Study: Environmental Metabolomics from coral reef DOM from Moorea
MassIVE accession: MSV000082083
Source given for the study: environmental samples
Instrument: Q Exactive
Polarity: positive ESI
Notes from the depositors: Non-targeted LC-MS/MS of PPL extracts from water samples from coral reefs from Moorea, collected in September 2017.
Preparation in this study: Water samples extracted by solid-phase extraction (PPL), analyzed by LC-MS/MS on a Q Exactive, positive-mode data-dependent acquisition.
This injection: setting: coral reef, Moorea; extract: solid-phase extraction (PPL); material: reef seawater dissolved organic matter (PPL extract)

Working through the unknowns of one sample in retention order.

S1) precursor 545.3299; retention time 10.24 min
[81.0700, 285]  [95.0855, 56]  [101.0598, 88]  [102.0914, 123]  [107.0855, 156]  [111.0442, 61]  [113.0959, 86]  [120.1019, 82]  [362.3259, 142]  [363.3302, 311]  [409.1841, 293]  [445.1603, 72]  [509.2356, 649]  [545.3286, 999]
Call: Fragments with one fitting formula: 120.1019 C5H14NO2+, 113.0959 C7H13O+, 111.0442 C6H7O2+, 107.0855 C8H11+, 102.0914 C5H12NO+, 101.0598 C5H9O2+, 95.0855 C7H11+, 81.0700 C6H9+.

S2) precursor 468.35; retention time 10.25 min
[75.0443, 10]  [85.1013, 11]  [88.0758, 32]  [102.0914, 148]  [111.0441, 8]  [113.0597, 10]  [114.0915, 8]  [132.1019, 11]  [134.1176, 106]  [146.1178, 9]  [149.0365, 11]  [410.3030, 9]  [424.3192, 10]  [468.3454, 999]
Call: Fragments with one fitting formula: 146.1178 C7H16NO2+, 134.1176 C6H16NO2+, 132.1019 C6H14NO2+, 114.0915 C6H12NO+, 113.0597 C6H9O2+, 111.0441 C6H7O2+, 102.0914 C5H12NO+, 88.0758 C4H10NO+, 85.1013 C6H13+, 75.0443 C3H7O2+.

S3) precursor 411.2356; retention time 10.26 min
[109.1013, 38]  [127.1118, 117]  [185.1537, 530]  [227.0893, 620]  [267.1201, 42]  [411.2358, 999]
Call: Fragments with one fitting formula: 127.1118 C8H15O+, 109.1013 C8H13+.

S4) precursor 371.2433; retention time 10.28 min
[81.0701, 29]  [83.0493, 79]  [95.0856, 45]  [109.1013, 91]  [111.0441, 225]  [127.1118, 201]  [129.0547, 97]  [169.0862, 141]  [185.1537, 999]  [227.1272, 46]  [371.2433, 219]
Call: Fragments with one fitting formula: 129.0547 C6H9O3+, 127.1118 C8H15O+, 111.0441 C6H7O2+, 109.1013 C8H13+, 83.0493 C5H7O+.

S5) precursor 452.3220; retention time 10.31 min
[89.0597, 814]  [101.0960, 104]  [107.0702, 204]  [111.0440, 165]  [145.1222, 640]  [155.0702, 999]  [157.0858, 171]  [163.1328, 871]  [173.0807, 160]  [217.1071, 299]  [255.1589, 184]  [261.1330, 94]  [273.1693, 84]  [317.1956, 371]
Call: Fragments with one fitting formula: 163.1328 C8H19O3+, 157.0858 C8H13O3+, 155.0702 C8H11O3+, 145.1222 C8H17O2+, 111.0440 C6H7O2+, 107.0702 C4H11O3+, 101.0960 C6H13O+, 89.0597 C4H9O2+. Possible markers: 89.0597 (polyethylene glycol unit).

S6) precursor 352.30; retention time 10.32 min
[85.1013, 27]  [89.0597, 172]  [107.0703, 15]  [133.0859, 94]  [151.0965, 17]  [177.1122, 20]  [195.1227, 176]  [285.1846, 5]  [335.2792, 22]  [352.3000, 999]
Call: Fragments with one fitting formula: 133.0859 C6H13O3+, 107.0703 C4H11O3+, 89.0597 C4H9O2+, 85.1013 C6H13+. Possible markers: 133.0859 (polyethylene glycol unit), 89.0597 (polyethylene glycol unit).

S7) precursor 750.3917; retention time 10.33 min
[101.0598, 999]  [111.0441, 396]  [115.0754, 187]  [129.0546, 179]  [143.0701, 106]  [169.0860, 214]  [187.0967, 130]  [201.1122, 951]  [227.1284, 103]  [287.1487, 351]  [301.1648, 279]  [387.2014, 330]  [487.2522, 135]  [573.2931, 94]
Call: Fragments with one fitting formula: 129.0546 C6H9O3+, 115.0754 C6H11O2+, 111.0441 C6H7O2+, 101.0598 C5H9O2+.

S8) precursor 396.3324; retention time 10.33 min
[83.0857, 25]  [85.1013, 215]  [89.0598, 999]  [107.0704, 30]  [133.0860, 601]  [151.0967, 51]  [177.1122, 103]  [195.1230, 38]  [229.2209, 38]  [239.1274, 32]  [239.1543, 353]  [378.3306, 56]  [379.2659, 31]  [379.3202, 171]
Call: Fragments with one fitting formula: 151.0967 C6H15O4+, 133.0860 C6H13O3+, 89.0598 C4H9O2+, 85.1013 C6H13+. Possible markers: 133.0860 (polyethylene glycol unit), 89.0598 (polyethylene glycol unit).

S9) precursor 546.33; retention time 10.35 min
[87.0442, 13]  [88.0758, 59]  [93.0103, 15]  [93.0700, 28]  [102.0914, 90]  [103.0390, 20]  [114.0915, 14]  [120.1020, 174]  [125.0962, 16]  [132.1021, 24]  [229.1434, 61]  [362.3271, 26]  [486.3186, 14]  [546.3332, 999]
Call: Fragments with one fitting formula: 132.1021 C6H14NO2+, 125.0962 C8H13O+, 120.1020 C5H14NO2+, 114.0915 C6H12NO+, 103.0390 C4H7O3+, 102.0914 C5H12NO+, 93.0700 C7H9+, 88.0758 C4H10NO+, 87.0442 C4H7O2+.

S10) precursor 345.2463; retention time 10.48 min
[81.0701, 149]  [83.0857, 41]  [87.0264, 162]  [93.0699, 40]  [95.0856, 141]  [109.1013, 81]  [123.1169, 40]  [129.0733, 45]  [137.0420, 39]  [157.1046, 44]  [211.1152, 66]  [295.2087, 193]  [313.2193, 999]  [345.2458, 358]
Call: Fragments with one fitting formula: 109.1013 C8H13+, 95.0856 C7H11+, 81.0701 C6H9+.

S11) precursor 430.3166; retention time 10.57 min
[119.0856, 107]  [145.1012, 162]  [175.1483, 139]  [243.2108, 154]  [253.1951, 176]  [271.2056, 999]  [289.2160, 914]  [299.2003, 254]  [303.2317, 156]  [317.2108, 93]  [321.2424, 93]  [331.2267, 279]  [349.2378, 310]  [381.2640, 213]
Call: Fragments with one fitting formula: 145.1012 C11H13+, 119.0856 C9H11+.

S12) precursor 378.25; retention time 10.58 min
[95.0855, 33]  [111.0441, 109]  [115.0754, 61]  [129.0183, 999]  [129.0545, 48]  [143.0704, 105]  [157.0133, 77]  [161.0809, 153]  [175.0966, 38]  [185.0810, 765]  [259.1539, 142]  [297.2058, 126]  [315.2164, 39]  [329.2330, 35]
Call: Fragments with one fitting formula: 157.0133 C6H5O5+, 143.0704 C7H11O3+, 115.0754 C6H11O2+, 111.0441 C6H7O2+.

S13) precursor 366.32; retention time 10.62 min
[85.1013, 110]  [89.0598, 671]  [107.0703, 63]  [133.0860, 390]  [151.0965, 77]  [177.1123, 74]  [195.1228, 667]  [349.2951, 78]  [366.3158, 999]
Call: Fragments with one fitting formula: 133.0860 C6H13O3+, 107.0703 C4H11O3+, 89.0598 C4H9O2+, 85.1013 C6H13+. Possible markers: 133.0860 (polyethylene glycol unit), 89.0598 (polyethylene glycol unit).

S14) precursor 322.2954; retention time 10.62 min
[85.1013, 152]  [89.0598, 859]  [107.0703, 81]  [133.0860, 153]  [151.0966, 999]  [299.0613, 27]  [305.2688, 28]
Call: Fragments with one fitting formula: 151.0966 C6H15O4+, 107.0703 C4H11O3+, 89.0598 C4H9O2+, 85.1013 C6H13+. Possible markers: 89.0598 (polyethylene glycol unit).

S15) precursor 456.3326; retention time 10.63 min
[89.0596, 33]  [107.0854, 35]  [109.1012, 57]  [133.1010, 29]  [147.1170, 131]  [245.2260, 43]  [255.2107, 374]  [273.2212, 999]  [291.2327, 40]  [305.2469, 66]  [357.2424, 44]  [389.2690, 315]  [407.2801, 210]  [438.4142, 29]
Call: Fragments with one fitting formula: 147.1170 C11H15+, 109.1012 C8H13+.
